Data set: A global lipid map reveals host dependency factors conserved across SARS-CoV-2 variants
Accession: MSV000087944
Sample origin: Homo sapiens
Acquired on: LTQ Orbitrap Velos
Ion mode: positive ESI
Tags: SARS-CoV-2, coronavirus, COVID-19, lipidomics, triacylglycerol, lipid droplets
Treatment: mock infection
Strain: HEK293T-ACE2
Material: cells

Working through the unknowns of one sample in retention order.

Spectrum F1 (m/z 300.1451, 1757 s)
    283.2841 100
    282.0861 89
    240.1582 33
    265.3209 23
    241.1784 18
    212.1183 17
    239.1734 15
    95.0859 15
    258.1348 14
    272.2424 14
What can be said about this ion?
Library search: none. No formula scored well. Mass differences fit C2H2O to 258.1348. Low-mass fragments fit 95.0859 C7H11+.

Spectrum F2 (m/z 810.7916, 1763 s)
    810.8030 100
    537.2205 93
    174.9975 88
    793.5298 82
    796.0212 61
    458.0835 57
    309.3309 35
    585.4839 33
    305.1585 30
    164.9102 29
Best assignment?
Ion formula probably C51H104NO5+. A better scan would help confirm this. Some main peaks are unassigned, so the spectrum may be mixed.

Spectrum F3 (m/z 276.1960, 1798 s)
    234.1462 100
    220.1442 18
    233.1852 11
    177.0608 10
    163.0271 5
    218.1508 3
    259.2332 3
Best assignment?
Ion formula C17H26NO2+; adduct and structure open. A better scan would help confirm this. Some main peaks are unassigned, so the spectrum may be mixed.

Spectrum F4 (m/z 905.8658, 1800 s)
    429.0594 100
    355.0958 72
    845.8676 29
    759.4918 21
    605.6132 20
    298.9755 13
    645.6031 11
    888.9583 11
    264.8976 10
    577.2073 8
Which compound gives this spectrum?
Ion formula probably C57H113N2O5+. Another ion of the same compound would help confirm this.

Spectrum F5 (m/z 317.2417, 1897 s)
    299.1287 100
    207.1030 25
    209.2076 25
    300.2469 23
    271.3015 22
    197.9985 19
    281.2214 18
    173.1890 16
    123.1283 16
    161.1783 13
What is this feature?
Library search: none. No formula scored well. Mass differences fit 2 H2O to 281.2214.

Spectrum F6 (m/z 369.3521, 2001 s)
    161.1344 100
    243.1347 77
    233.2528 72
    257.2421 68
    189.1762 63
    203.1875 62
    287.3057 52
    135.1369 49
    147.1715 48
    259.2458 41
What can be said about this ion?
Ion formula C27H45+; adduct and structure open. A better scan would help confirm this. Some main peaks are unassigned, so the spectrum may be mixed.
